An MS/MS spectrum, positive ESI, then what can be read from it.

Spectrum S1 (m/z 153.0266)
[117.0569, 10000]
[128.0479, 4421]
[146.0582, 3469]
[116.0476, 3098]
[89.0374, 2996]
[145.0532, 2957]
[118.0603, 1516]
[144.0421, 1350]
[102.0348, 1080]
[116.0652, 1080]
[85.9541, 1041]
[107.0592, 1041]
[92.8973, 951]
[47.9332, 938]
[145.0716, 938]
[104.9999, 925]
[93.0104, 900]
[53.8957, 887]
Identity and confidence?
Formula: undetermined. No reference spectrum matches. Retention 0.7 min.

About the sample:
Organism or sample type: Mus musculus
MS platform: maXis
Run details: time: day of treatment: d4; treatment: GOS in drinking water; material: feces; method: C18 reverse phase, positive ESI LC-MS/MS; treatment stage: Treatment
